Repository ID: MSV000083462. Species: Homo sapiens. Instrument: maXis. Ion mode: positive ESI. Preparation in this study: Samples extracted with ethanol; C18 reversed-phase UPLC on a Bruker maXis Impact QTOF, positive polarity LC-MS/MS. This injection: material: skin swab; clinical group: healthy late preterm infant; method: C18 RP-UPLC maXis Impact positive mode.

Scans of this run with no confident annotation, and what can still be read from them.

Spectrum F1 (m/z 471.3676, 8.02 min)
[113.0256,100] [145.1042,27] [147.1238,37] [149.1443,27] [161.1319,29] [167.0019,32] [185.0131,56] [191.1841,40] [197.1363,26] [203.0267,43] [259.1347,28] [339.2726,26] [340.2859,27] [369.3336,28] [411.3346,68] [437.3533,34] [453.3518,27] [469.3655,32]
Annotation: Ion formula probably C27H51O6+. A better scan would help confirm this.

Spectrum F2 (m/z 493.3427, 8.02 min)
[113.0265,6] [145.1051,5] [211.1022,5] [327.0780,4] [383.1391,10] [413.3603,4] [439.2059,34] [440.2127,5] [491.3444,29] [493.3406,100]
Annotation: Ion formula probably C29H46N2NaO3+. This ion alone may not settle the call.

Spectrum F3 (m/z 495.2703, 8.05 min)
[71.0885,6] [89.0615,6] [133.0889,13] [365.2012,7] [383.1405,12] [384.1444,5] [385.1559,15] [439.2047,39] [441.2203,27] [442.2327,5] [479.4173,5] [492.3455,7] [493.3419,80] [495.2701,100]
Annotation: Ion formula probably C30H40O4P+. A better scan would help confirm this.
Peak assignments: 495.2701 precursor; 441.2203 C26H34O4P+ loss of C4H6; 439.2047 C26H32O4P+ loss of C4H8; 385.1559 C22H26O4P+ loss of C8H14; 383.1405 C22H24O4P+ loss of C8H16
Possible structures for C30H39O4P [M+H]+ (probability): tris(4-tert-butylphenyl) phosphate, CC(C)(C)c1ccc(OP(=O)(Oc2ccc(C(C)(C)C)cc2)Oc2ccc(C(C)(C)C)cc2)cc1 0.29; tris[4-(2-methylpropyl)phenyl] phosphate, CC(C)Cc1ccc(OP(=O)(Oc2ccc(CC(C)C)cc2)Oc2ccc(CC(C)C)cc2)cc1 0.09; not listed 0.62

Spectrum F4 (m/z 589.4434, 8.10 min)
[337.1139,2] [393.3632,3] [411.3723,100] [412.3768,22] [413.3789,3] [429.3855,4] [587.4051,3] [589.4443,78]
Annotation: Tentative formulas, best first: C31H61N2O8+ 0.09.

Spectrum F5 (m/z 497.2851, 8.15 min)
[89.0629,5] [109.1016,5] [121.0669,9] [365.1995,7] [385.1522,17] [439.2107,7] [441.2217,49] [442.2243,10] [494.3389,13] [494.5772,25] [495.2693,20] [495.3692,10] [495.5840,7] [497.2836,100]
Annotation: Composition C28H43NaO4P+; not identified further. This ion alone may not settle the call.

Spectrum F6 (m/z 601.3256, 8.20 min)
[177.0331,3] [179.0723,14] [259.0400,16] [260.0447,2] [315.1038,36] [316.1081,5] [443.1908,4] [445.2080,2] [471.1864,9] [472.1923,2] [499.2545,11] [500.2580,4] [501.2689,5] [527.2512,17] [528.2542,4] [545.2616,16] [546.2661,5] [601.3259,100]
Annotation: Tentative formulas, best first: C30H49O12+ 0.10. Mass differences fit C4H8 to 545.2616.

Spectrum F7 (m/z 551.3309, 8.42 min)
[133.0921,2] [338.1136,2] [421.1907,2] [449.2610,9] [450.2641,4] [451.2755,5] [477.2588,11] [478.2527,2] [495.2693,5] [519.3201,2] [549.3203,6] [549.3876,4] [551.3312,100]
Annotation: Ion formula probably C33H44FN2O4+. A better scan would help confirm this.
Peak assignments: 551.3312 precursor; 519.3201 C32H43N2O4+ loss of CHF; 495.2693 C29H36FN2O4+ loss of C4H8; 477.2588 C29H34FN2O3+ loss of C4H10O; 421.1907 C25H26FN2O3+ loss of C8H18O
Possible structures for C33H43FN2O4 [M+H]+ (probability): Cc1nc2c(cc(C3CCC(C)(C)CC3)n2C)c(-c2cc(F)c3c(c2C)CCCO3)c1C(OC(C)(C)C)C(=O)O 0.27; not listed 0.73

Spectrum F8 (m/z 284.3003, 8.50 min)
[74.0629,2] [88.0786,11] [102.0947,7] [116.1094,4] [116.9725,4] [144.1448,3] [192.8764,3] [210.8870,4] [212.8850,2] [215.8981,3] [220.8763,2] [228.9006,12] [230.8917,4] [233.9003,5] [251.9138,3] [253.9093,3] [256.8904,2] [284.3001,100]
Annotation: Likely inorganic or metal-containing ion. A better scan would help confirm this.

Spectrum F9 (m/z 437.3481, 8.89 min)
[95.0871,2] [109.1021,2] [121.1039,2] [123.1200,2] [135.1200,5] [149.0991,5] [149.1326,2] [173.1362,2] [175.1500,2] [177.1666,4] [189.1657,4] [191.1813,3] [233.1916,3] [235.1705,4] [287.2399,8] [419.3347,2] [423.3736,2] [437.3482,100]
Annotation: Mass differences fit H2O to 419.3347. By mass alone: 109.1021 C8H13+, 95.0871 C7H11+.

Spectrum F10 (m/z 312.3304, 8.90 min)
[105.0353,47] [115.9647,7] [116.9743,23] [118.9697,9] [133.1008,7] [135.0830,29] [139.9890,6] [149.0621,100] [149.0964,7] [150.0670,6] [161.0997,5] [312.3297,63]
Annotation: Composition C20H42NO+; not identified further. A better scan would help confirm this. Much of the strong signal is not assigned to this ion.

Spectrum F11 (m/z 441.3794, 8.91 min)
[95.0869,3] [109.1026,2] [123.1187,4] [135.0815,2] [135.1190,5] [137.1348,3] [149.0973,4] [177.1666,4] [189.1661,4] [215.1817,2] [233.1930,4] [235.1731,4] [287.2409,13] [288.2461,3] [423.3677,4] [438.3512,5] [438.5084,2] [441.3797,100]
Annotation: Mass differences fit H2O to 423.3677. By mass alone: 135.1190 C10H15+, 123.1187 C9H15+, 109.1026 C8H13+, 95.0869 C7H11+.

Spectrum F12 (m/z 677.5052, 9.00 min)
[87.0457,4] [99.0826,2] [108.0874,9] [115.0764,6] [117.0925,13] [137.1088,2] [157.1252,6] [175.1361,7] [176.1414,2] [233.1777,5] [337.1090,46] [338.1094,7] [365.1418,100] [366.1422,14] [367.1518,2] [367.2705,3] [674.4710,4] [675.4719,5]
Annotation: Ion formula probably C37H70N2NaO7+. A better scan would help confirm this.

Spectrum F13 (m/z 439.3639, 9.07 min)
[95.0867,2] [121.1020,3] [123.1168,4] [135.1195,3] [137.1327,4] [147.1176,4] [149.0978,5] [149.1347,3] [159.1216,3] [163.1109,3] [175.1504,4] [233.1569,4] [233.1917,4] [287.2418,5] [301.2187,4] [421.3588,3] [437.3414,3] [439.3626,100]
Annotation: By mass alone: 121.1020 C9H13+, 95.0867 C7H11+.

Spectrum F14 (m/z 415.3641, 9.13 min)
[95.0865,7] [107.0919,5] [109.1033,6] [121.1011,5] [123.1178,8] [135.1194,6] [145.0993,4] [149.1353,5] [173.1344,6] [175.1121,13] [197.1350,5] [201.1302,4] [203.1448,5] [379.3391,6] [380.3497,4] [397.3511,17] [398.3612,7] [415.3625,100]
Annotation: Mass differences fit H2O to 397.3511. By mass alone: 123.1178 C9H15+, 109.1033 C8H13+, 95.0865 C7H11+.

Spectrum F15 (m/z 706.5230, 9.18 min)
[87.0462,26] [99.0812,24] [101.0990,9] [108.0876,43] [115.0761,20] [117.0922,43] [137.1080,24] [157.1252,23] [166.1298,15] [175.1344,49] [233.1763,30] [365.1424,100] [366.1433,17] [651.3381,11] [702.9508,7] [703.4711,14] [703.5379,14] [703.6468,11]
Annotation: Ion formula probably C41H73NO6P+. This ion alone may not settle the call.

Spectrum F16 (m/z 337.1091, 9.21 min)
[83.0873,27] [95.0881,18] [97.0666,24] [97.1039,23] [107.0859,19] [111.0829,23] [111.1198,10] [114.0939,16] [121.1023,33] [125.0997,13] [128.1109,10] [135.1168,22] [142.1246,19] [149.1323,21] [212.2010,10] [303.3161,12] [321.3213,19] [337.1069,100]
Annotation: Ion formula probably C18H18NaO5+. A better scan would help confirm this.

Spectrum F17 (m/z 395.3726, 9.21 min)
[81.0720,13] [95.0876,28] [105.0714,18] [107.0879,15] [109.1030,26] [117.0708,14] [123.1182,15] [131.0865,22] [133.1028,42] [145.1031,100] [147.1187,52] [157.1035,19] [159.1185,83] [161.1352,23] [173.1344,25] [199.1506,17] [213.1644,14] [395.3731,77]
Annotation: Ion formula probably C29H47+. A better scan would help confirm this.
Peak assignments: 213.1644 C16H21+ loss of C13H26; 199.1506 C15H19+ loss of C14H28; 173.1344 C13H17+; 159.1185 C12H15+; 147.1187 C11H15+; 145.1031 C11H13+; 133.1028 C10H13+; 131.0865 C10H11+; 123.1182 C9H15+; 117.0708 C9H9+; 109.1030 C8H13+; 105.0714 C8H9+
Possible structures (probability): Ikshusterol, CCC(CCC(C)C1CCC2C3C(O)C=C4CC(O)CCC4(C)C3CCC12C)C(C)C as [M+H-2H2O]+ 0.13; Stigmast-4-ene-3,6-diol, CCC(CCC(C)C1CCC2C3CC(O)C4=CC(O)CCC4(C)C3CCC12C)C(C)C as [M+H-2H2O]+ 0.03; CCC(CCC(C)C1CCC2C3C=CC4=CC=CCC4(C)C3CCC12C)C(C)C as [M+H]+ 0.03; not listed 0.81

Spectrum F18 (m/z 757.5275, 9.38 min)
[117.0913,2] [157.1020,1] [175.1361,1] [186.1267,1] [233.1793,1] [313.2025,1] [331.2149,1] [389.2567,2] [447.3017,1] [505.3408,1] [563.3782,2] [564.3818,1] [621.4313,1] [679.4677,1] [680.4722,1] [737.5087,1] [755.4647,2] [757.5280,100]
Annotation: Ion formula probably C42H75N2NaO6P+. This ion alone may not settle the call.
Peak assignments: 757.5280 precursor; 157.1020 C12H13+; 117.0913 C6H13O2+

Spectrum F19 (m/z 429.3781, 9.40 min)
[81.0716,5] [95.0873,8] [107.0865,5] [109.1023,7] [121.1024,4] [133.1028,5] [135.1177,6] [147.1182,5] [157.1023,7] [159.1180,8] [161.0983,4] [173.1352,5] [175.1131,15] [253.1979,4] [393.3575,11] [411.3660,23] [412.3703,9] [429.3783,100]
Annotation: [M+H]+ of C29H48O2; a weak lead is CCC(CCC(C)C1CCC2C3C(=O)C=C4CC(O)CCC4(C)C3CCC12C)C(C)C or something close to it. Class: Steroids and steroid derivatives.
Peak assignments: 429.3783 precursor; 411.3660 C29H47O+ loss of H2O; 175.1131 C12H15O+; 161.0983 C11H13O+; 159.1180 C12H15+; 157.1023 C12H13+; 147.1182 C11H15+; 135.1177 C10H15+; 133.1028 C10H13+; 121.1024 C9H13+; 109.1023 C8H13+; 107.0865 C8H11+; 95.0873 C7H11+; 81.0716 C6H9+
Possible structures for C29H48O2 [M+H]+ (probability): CCC(CCC(C)C1CCC2C3C(=O)C=C4CC(O)CCC4(C)C3CCC12C)C(C)C 0.35; CCC(CCC(C)C1CCC2C3C(C=O)=C4CC(O)CCC4(C)C3CCC12C)C(C)C 0.07; Stigmastane-3,6-dione, CCC(CCC(C)C1CCC2C3CC(=O)C4CC(=O)CCC4(C)C3CCC12C)C(C)C 0.05; not listed 0.53

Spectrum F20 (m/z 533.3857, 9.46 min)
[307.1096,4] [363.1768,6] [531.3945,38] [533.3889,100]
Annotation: Ion formula probably C30H54NaO6+. This ion alone may not settle the call.

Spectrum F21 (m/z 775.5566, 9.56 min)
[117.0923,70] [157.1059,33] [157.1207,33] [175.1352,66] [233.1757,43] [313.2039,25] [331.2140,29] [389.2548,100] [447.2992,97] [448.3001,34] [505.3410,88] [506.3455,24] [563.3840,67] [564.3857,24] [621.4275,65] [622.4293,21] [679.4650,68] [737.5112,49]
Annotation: No confident match or formula.

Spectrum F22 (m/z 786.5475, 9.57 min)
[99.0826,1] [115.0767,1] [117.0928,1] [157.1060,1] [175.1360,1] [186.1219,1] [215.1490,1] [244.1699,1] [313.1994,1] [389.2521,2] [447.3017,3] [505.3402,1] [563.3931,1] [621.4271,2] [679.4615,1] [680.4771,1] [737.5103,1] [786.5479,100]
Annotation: Tentatively the lipid PC O-36:6 (C44H78NO7P, [M+Na]+). This ion alone may not settle the call.
Peak assignments: 786.5479 precursor; 117.0928 C6H13O2+; 115.0767 C6H11O2+

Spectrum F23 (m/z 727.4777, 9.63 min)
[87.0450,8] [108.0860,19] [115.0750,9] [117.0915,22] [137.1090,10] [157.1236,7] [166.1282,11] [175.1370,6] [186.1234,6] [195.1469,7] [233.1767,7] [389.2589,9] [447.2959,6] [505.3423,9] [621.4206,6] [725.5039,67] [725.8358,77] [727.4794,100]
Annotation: By mass alone: 137.1090 C8H13N2+, 87.0450 C4H7O2+.

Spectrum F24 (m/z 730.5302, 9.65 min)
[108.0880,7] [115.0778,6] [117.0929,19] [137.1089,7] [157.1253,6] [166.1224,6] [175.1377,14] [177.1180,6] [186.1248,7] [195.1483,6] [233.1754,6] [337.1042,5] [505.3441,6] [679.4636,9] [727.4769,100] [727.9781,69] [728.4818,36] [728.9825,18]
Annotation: By mass alone: 137.1089 C8H13N2+, 117.0929 C6H13O2+.

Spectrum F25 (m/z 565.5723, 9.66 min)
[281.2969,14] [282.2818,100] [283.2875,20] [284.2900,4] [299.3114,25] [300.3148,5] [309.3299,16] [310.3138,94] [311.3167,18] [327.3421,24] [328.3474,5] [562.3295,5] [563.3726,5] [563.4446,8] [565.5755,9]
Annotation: [M+H]+ of C36H72N2O2; a weak lead is N-[2-(hexadecanoylamino)ethyl]octadecanamide, CCCCCCCCCCCCCCCCCC(=O)NCCNC(=O)CCCCCCCCCCCCCCC or something close to it. A better scan would help confirm this.
Peak assignments: 310.3138 C20H40NO+; 309.3299 C20H41N2+; 282.2818 C18H36NO+; 281.2969 C18H37N2+
Possible structures for C36H72N2O2 [M+H]+ (probability): N-[2-(hexadecanoylamino)ethyl]octadecanamide, CCCCCCCCCCCCCCCCCC(=O)NCCNC(=O)CCCCCCCCCCCCCCC 0.69; not listed 0.31
